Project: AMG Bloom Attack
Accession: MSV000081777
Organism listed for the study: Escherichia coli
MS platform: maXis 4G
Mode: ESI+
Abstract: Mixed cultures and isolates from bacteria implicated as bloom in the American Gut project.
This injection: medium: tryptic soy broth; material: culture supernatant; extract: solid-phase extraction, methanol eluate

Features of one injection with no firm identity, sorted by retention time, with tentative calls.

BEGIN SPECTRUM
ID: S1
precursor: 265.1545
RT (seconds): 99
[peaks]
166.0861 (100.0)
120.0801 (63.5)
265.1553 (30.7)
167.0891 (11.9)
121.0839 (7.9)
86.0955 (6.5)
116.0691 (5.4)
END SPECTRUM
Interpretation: [M+H]+ of C14H20N2O3; a weak lead is 2-(5-aminopentanoylamino)-3-phenylpropanoic acid, NCCCCC(=O)NC(Cc1ccccc1)C(=O)O or something close to it. Class: Carboxylic acids and derivatives.
Candidates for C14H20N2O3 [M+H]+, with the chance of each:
- 2-(5-aminopentanoylamino)-3-phenylpropanoic acid, NCCCCC(=O)NC(Cc1ccccc1)C(=O)O: 24%
- 2-(4-aminopentanoylamino)-3-phenylpropanoic acid, CC(N)CCC(=O)NC(Cc1ccccc1)C(=O)O: 11%
- 2-[(4-amino-2-methylbutanoyl)amino]-3-phenylpropanoic acid, CC(CCN)C(=O)NC(Cc1ccccc1)C(=O)O: 4%
- none of these: 61%
Peaks:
- 265.1553 = precursor
- 166.0861 = C9H12NO2+ loss of C5H9NO
- 120.0801 = C8H10N+
- 116.0691 = C5H10NO2+
- 86.0955 = C5H12N+

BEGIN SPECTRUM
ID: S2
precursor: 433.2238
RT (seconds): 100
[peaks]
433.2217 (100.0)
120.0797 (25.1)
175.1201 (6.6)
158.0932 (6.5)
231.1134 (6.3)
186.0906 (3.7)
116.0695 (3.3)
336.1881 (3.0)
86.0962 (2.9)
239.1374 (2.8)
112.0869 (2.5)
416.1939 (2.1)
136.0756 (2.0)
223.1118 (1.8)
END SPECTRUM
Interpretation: Best ion formula, uncertain: C20H29N6O5+. This scan alone may not settle the call.
Candidates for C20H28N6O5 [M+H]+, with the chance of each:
- PyroGlu-Phe-Arg, NC(N)=NCCCC(NC(=O)C(Cc1ccccc1)NC(=O)C1CCC(=O)N1)C(=O)O: 24%
- none of these: 76%
Peaks:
- 433.2217 = precursor
- 416.1939 = C20H26N5O5+ loss of NH3
- 336.1881 = C17H26N3O4+ loss of C3H3N3O
- 239.1374 = C12H19N2O3+
- 231.1134 = C13H15N2O2+
- 223.1118 = C16H15O+
- 186.0906 = C12H12NO+
- 136.0756 = C8H10NO+
- 120.0797 = C8H10N+
- 116.0695 = C5H10NO2+
- 112.0869 = C5H10N3+
- 86.0962 = C5H12N+

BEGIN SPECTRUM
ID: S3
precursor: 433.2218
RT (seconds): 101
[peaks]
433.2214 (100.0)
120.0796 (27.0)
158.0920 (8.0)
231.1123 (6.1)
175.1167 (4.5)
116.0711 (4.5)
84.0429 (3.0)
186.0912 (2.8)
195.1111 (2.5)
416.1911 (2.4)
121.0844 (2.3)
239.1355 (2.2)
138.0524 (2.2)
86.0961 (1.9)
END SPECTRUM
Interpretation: Best ion formula, uncertain: C20H29N6O5+. This scan alone may not settle the call.
Candidates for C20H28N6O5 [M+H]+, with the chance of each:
- PyroGlu-Phe-Arg, NC(N)=NCCCC(NC(=O)C(Cc1ccccc1)NC(=O)C1CCC(=O)N1)C(=O)O: 24%
- none of these: 76%
Peaks:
- 433.2214 = precursor
- 416.1911 = C20H26N5O5+ loss of NH3
- 239.1355 = C7H19N4O5+
- 231.1123 = C13H15N2O2+
- 186.0912 = C12H12NO+
- 175.1167 = C6H15N4O2+
- 158.0920 = C6H12N3O2+
- 120.0796 = C8H10N+
- 116.0711 = C5H10NO2+
- 86.0961 = C5H12N+

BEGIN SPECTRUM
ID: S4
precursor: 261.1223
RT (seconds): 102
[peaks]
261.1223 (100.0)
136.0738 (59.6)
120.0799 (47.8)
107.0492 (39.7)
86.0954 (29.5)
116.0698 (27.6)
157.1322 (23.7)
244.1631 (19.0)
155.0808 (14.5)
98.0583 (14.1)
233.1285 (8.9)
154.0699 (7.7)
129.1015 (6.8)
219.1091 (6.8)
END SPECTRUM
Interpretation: [M+H]+ of C14H16N2O3; probably cyclo(tyrosyl-prolyl), O=C1NC(Cc2ccc(O)cc2)C(=O)N2CCCC12 or a near isomer. Class: Carboxylic acids and derivatives.
Candidates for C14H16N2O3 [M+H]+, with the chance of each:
- cyclo(tyrosyl-prolyl), O=C1NC(Cc2ccc(O)cc2)C(=O)N2CCCC12: 85%
- O=C1NC2CCCN(C2=O)C1Cc1ccc(O)cc1: 7%
- none of these: 8%
Peaks:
- 261.1223 = precursor
- 233.1285 = C13H17N2O2+ loss of CO
- 155.0808 = C7H11N2O2+
- 136.0738 = C8H10NO+
- 129.1015 = C6H13N2O+
- 120.0799 = C8H10N+
- 116.0698 = C5H10NO2+
- 107.0492 = C7H7O+
- 98.0583 = C5H8NO+
- 86.0954 = C5H12N+

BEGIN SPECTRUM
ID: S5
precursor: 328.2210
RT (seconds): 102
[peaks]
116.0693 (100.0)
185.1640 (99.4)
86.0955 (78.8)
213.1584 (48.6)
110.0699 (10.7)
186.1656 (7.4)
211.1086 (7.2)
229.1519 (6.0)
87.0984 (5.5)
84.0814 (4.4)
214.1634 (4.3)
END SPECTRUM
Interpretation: [M+H]+ of C16H29N3O4; a weak lead is Ile-Val-Pro, CCC(C)C(N)C(=O)NC(C(=O)N1CCCC1C(=O)O)C(C)C or something close to it. Class: Carboxylic acids and derivatives.
Candidates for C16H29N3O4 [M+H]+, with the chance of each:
- Val-Leu-Pro, CC(C)CC(NC(=O)C(N)C(C)C)C(=O)N1CCCC1C(=O)O: 29%
- Val-Ile-Pro, CCC(C)C(NC(=O)C(N)C(C)C)C(=O)N1CCCC1C(=O)O: 14%
- Ile-Val-Pro, CCC(C)C(N)C(=O)NC(C(=O)N1CCCC1C(=O)O)C(C)C: 6%
- Leu-Val-Pro, CC(C)CC(N)C(=O)NC(C(=O)N1CCCC1C(=O)O)C(C)C: 5%
- none of these: 46%
Peaks:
- 229.1519 = C11H21N2O3+ loss of C5H9NO
- 213.1584 = C11H21N2O2+
- 211.1086 = C10H15N2O3+
- 185.1640 = C10H21N2O+
- 116.0693 = C5H10NO2+
- 110.0699 = C5H8N3+
- 86.0955 = C5H12N+
- 84.0814 = C5H10N+

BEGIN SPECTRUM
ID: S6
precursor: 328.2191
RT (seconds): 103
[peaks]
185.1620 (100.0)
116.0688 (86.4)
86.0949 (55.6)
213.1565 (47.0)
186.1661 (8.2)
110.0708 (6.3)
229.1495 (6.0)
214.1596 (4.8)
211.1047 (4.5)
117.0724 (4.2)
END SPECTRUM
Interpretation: By mass alone: 116.0688 C5H10NO2+, 86.0949 C5H12N+. Formula: undetermined. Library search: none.

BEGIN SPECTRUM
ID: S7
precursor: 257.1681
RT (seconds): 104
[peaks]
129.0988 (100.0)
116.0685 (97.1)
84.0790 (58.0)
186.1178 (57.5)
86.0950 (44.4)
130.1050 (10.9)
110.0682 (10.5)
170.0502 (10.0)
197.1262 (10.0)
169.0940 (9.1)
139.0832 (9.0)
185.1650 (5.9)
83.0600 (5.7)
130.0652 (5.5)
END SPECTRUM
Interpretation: By mass alone: 86.0950 C5H12N+, 84.0790 C5H10N+. Formula: undetermined. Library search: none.

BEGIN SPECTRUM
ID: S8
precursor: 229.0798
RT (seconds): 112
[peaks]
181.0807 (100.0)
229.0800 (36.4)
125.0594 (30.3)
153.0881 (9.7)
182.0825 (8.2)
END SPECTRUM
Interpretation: Tentative formulas, best first: C9H13N2O5+, score 0.30. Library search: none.
